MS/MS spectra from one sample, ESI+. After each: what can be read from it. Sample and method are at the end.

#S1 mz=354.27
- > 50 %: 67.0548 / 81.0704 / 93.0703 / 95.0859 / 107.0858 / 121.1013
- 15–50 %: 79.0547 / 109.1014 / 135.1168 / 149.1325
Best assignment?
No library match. No formula scored well. Fragments with one fitting formula: 149.1325 C11H17+, 135.1168 C10H15+, 109.1014 C8H13+, 107.0858 C8H11+, 95.0859 C7H11+, 93.0703 C7H9+, 81.0704 C6H9+, 79.0547 C6H7+, 67.0548 C5H7+. RT 321 s.

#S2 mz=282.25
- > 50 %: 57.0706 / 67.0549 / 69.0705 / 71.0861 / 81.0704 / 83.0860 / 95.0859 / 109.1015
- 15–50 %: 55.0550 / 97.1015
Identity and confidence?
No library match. No formula scored well. Fragments with one fitting formula: 81.0704 C6H9+, 71.0861 C5H11+, 69.0705 C5H9+, 67.0549 C5H7+, 57.0706 C4H9+, 55.0550 C4H7+. RT 322 s.

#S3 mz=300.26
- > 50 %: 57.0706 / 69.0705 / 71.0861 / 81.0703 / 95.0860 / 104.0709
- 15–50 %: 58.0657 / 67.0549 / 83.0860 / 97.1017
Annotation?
Tentative composition C18H35O3+. The selected precursor is its M+1 isotope peak. RT 322 s.

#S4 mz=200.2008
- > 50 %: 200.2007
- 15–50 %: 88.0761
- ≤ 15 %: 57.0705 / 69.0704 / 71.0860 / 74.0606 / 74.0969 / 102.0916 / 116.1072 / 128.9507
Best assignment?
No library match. No formula scored well. Fragments with one fitting formula: 116.1072 C6H14NO+, 102.0916 C5H12NO+, 88.0761 C4H10NO+, 74.0969 C4H12N+, 74.0606 C3H8NO+, 71.0860 C5H11+, 69.0704 C5H9+, 57.0705 C4H9+. RT 323 s.

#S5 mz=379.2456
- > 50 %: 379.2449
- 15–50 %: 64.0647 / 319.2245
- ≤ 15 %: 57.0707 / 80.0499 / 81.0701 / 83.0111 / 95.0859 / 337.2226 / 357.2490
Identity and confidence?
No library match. No formula scored well. Fragments with one fitting formula: 95.0859 C7H11+, 81.0701 C6H9+, 80.0499 C5H6N+, 57.0707 C4H9+. RT 323 s.

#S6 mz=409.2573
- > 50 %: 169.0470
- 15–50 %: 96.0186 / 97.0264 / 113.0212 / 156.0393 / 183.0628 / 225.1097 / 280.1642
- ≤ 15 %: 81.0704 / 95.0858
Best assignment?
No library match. No formula scored well. Fragments with one fitting formula: 95.0858 C7H11+, 81.0704 C6H9+. RT 323 s.

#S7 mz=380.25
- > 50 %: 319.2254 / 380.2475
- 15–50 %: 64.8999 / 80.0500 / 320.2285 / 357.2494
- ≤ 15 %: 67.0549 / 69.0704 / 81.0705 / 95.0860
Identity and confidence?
Tentative composition C20H36NaO5+. The selected precursor is its M+1 isotope peak. RT 324 s.

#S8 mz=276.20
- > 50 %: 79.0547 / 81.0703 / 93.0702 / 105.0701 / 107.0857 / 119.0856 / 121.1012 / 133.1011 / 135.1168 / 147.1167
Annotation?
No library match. No formula scored well. RT 326 s.

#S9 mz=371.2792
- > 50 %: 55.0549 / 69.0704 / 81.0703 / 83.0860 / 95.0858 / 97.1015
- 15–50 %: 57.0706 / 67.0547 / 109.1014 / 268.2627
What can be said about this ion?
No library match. No formula scored well. Fragments with one fitting formula: 109.1014 C8H13+, 97.1015 C7H13+, 95.0858 C7H11+, 83.0860 C6H11+, 81.0703 C6H9+, 69.0704 C5H9+, 67.0547 C5H7+, 57.0706 C4H9+, 55.0549 C4H7+. RT 326 s.

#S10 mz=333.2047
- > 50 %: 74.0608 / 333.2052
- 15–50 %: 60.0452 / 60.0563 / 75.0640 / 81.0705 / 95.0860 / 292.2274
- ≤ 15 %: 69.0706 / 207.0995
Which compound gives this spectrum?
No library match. No formula scored well. Fragments with one fitting formula: 95.0860 C7H11+, 81.0705 C6H9+, 74.0608 C3H8NO+, 69.0706 C5H9+, 60.0452 C2H6NO+. RT 327 s.

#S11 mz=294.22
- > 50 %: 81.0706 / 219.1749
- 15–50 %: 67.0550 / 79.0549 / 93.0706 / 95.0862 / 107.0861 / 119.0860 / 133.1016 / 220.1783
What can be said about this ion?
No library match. No formula scored well. Fragments with one fitting formula: 133.1016 C10H13+, 119.0860 C9H11+, 107.0861 C8H11+, 95.0862 C7H11+, 93.0706 C7H9+, 81.0706 C6H9+, 79.0549 C6H7+, 67.0550 C5H7+. RT 328 s.

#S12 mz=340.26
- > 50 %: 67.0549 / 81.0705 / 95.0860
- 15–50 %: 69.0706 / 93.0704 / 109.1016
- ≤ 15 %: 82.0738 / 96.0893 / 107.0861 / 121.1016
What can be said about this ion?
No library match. No formula scored well. Fragments with one fitting formula: 109.1016 C8H13+, 107.0861 C8H11+, 95.0860 C7H11+, 93.0704 C7H9+, 81.0705 C6H9+, 69.0706 C5H9+, 67.0549 C5H7+. RT 330 s.

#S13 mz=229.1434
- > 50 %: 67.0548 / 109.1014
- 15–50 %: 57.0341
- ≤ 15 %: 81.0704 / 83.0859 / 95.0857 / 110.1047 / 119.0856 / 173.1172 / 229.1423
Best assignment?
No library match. No formula scored well. Fragments with one fitting formula: 109.1014 C8H13+, 95.0857 C7H11+, 83.0859 C6H11+, 81.0704 C6H9+, 67.0548 C5H7+, 57.0341 C3H5O+. RT 330 s.

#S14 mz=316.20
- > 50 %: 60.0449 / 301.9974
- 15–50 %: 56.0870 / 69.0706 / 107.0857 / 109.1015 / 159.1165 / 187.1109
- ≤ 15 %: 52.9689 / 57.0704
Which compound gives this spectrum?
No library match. No formula scored well. Fragments with one fitting formula: 159.1165 C12H15+, 109.1015 C8H13+, 107.0857 C8H11+, 69.0706 C5H9+, 60.0449 C2H6NO+, 57.0704 C4H9+. RT 333 s.

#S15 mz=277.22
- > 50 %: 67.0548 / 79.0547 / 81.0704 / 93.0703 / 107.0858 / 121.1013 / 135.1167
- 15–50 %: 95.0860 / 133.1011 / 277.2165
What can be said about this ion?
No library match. No formula scored well. Fragments with one fitting formula: 67.0548 C5H7+. RT 333 s.

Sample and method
Organism or sample type: Euphorbiaceae
Acquired on: Q-Exactive Plus
Preparation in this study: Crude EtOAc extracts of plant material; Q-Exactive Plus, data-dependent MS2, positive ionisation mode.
Extract: ethyl acetate
Setting: New Caledonia
Material: plant crude extract
Method: Q-Exactive Plus, ddMS2, positive mode
Data set: New Caledonian Euphorbiaceae part1
Repository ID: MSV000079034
